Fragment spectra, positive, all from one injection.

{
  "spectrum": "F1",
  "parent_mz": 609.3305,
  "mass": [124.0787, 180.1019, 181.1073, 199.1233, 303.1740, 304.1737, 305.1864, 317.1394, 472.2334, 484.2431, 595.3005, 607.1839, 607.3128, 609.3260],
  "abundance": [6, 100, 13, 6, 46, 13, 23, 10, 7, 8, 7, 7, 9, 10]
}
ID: Ion C33H45N4O7+, likely [M+H]+ of C33H44N4O7; structure open. A better scan would help confirm this. tR 4.0 min.
Structure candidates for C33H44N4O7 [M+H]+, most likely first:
  0.22 CCC1=C(C)C(Cc2[nH]c(Cc3[nH]c(CC4NC(=O)C(C)=C4CCO)c(C)c3CCC(=O)O)c(CCC(=O)O)c2C)NC1=O
  0.03 CC=C1C(=O)NC(Cc2[nH]c(Cc3[nH]c(=CC4NC(=O)C(C)C4CC)c(=CO)c3CCC(=O)O)c(CCC(=O)O)c2C)C1C
  0.03 CCC1C(=O)NC(Cc2[nH]c(Cc3[nH]c(C=C4NC(=O)C(C)C4CC)c(C)c3CCC(=O)O)c(CCC(=O)O)c2C)C1=CO
  0.72 not listed
Annotated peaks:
  180.1019 C10H14NO2+
  199.1233 C13H15N2+
  303.1740 C22H23O+
  304.1737 C14H26NO6+
  305.1864 C17H25N2O3+
  472.2334 C26H34NO7+
  484.2431 C26H34N3O6+
  609.3260 C33H45N4O7+ (precursor)

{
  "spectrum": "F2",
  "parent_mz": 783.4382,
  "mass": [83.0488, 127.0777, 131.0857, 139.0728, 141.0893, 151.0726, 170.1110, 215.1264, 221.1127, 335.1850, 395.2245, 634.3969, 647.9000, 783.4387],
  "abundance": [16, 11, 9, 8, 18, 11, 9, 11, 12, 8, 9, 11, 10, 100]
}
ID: Ion formula probably C35H68NaO17+. Another ion of the same compound would help confirm this. tR 4.0 min.

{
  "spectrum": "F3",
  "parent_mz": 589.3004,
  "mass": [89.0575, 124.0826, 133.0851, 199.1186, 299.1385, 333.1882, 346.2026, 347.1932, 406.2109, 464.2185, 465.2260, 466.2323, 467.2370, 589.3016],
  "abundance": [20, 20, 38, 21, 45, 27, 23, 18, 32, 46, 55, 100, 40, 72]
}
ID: Ion formula probably C33H41N4O6+. Likely class: Tetrapyrroles and derivatives. A better scan would help confirm this. tR 4.2 min.
Annotated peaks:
  199.1186 C8H15N4O2+
  299.1385 C17H19N2O3+
  347.1932 C14H27N4O6+
  406.2109 C24H28N3O3+
  465.2260 C28H33O6+
  466.2323 C26H32N3O5+
  589.3016 C33H41N4O6+ (precursor)

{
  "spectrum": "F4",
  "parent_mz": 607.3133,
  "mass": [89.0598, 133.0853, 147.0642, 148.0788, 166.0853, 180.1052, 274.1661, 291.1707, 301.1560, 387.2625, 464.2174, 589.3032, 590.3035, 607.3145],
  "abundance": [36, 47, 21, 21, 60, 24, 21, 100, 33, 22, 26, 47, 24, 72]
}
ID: Ion formula probably C33H43N4O7+. Likely class: Tetrapyrroles and derivatives. A better scan would help confirm this. tR 4.2 min.
Annotated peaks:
  147.0642 C6H11O4+
  166.0853 C9H12NO2+
  274.1661 C13H24NO5+
  291.1707 C16H23N2O3+
  301.1560 C20H19N3+•
  387.2625 C23H35N2O3+
  464.2174 C26H30N3O5+
  589.3032 C33H41N4O6+ (loss of H2O)
  607.3145 C33H43N4O7+ (precursor)

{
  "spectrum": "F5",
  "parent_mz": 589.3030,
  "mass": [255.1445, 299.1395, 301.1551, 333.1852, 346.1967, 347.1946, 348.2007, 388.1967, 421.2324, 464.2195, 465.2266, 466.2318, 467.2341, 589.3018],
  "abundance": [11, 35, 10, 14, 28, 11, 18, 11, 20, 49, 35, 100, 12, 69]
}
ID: Ion C33H41N4O6+, likely [M+H]+ of C33H40N4O6; structure open. Likely class: Tetrapyrroles and derivatives. tR 4.2 min.
Structure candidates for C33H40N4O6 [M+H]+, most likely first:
  0.34 C=CC1=C(C)C(CC2=NC(=Cc3[nH]c(CC4NC(=O)C(C)=C4CC)c(C)c3CCC(=O)O)C(CCC(=O)O)=C2C)NC1=O
  0.06 CCC1=C(C)C(C=c2[nH]c(=Cc3[nH]c(CC4NC(=O)C(C)=C4CC)c(C)c3CCC(=O)O)c(CCC(=O)O)c2C)=NC1=O
  0.03 CCC1=C(C)C(=CC2=NC(=Cc3[nH]c(CC4NC(=O)C(C)=C4CC)c(C)c3CCC(=O)O)C(CCC(=O)O)=C2C)NC1=O (in silico)
  0.57 not listed
Annotated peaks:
  255.1445 C11H19N4O3+
  299.1395 C17H19N2O3+
  301.1551 C17H21N2O3+
  333.1852 C23H25O2+
  346.1967 C15H28N3O6+
  347.1946 C19H27N2O4+
  388.1967 C21H28N2O5+•
  421.2324 C22H33N2O6+
  465.2266 C28H33O6+
  466.2318 C26H32N3O5+
  589.3018 C33H41N4O6+ (precursor)

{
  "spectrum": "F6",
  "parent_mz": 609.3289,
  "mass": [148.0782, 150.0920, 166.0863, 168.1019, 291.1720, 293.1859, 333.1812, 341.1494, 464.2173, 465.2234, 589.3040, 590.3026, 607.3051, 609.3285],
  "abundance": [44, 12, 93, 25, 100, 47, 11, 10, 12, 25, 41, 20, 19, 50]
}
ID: Ion C33H45N4O7+, likely [M+H]+ of C33H44N4O7; structure open. tR 4.2 min.
Annotated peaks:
  150.0920 C9H12NO+
  166.0863 C9H12NO2+
  168.1019 C9H14NO2+
  293.1859 C16H25N2O3+
  333.1812 C18H25N2O4+
  341.1494 C19H21N2O4+
  464.2173 C26H30N3O5+
  465.2234 C28H33O6+
  609.3285 C33H45N4O7+ (precursor)

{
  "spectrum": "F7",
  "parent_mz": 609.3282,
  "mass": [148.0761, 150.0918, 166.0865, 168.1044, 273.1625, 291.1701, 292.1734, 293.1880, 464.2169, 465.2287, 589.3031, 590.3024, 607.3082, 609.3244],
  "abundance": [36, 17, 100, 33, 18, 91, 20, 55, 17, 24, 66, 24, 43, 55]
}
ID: Ion C33H45N4O7+, likely [M+H]+ of C33H44N4O7; structure open. tR 4.2 min.
Annotated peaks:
  148.0761 C9H10NO+
  150.0918 C9H12NO+
  166.0865 C9H12NO2+
  273.1625 C21H21+
  291.1701 C16H23N2O3+
  464.2169 C26H30N3O5+
  609.3244 C33H45N4O7+ (precursor)

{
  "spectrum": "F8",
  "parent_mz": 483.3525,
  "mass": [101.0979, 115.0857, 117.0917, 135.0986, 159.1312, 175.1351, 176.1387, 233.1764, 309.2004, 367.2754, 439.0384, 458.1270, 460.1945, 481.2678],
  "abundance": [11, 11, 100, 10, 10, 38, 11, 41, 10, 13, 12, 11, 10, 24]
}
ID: Likely PPG (8), CC(O)COC(C)COC(C)COC(C)COC(C)COC(C)COC(C)COC(C)CO (C24H50O9, [M+H]+). tR 4.4 min.

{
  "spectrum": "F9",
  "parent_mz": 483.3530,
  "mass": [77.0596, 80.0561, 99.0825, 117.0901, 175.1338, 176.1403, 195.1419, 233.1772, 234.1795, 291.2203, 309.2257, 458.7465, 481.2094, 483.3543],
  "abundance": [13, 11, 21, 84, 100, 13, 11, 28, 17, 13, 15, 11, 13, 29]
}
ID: The ion is C24H51O9+. tR 4.4 min.

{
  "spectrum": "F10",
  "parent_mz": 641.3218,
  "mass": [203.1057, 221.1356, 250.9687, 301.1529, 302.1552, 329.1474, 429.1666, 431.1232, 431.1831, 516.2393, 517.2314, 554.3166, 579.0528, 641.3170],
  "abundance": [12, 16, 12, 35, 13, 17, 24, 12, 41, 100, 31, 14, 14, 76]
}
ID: Formula: undetermined. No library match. tR 4.6 min.

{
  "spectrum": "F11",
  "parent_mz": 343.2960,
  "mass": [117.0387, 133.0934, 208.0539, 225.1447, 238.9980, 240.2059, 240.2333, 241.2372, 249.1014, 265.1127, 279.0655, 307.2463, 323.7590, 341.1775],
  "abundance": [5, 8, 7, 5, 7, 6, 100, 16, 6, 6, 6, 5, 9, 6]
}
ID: The ion is C19H39N2O3+. A better scan would help confirm this. tR 4.6 min.

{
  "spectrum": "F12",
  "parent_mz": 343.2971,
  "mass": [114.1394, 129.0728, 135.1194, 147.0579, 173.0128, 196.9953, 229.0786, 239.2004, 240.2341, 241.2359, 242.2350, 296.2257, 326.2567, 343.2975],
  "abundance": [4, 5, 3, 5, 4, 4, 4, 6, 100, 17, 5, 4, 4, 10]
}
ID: The ion is C19H39N2O3+. A better scan would help confirm this. tR 4.7 min.

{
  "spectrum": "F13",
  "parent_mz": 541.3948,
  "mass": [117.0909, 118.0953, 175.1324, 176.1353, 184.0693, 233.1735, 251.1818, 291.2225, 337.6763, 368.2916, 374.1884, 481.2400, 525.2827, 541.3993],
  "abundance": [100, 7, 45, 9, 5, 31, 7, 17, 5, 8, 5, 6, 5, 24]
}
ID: Likely PPG (9), CC(O)COC(C)COC(C)COC(C)COC(C)COC(C)COC(C)COC(C)COC(C)CO (C27H56O10, [M+H]+). Likely class: Organooxygen compounds. tR 4.7 min.
Structure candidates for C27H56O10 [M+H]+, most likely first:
  0.83 PPG (9), CC(O)COC(C)COC(C)COC(C)COC(C)COC(C)COC(C)COC(C)COC(C)CO
  0.17 not listed
Annotated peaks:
  117.0909 C6H13O2+
  175.1324 C9H19O3+
  233.1735 C12H25O4+
  541.3993 C27H57O10+ (precursor)

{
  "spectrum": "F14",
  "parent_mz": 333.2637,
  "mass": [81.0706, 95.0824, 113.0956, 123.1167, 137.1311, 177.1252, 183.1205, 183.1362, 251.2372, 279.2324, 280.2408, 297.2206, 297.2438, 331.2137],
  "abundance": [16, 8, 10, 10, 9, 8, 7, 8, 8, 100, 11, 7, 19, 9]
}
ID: The ion is C18H37O5+. A better scan would help confirm this. tR 4.7 min.
Structure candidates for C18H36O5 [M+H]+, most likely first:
  0.11 Isophloionolic acid, O=C(O)CCCCCCCC(O)C(O)CCCCCCCCO
  0.04 9,10,12-trihydroxyoctadecanoic acid, CCCCCCC(O)CC(O)C(O)CCCCCCCC(=O)O
  0.03 9,10,13-trihydroxystearic acid, CCCCCC(O)CCC(O)C(O)CCCCCCCC(=O)O
  0.82 not listed
Annotated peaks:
  81.0706 C6H9+
  113.0956 C7H13O+
  123.1167 C9H15+
  251.2372 C17H31O+ (loss of CH6O4)
  279.2324 C18H31O2+ (loss of 3 H2O)

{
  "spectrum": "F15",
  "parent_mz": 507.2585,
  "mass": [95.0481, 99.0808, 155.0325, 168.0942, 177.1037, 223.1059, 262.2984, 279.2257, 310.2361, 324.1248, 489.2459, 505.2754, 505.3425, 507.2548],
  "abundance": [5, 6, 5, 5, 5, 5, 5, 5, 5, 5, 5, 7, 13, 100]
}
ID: Precursor loses H2O to 489.2459. By mass alone: 99.0808 C6H11O+. Formula: undetermined. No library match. tR 4.8 min.

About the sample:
Source: Homo sapiens
Acquired on: maXis
Study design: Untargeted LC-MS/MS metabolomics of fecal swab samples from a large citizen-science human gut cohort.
Clinical group: unhealthy (not otherwise specified)
Extract: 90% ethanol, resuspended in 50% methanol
Material: feces
Project: AmericanGut3K dataset
Tags: Fecal
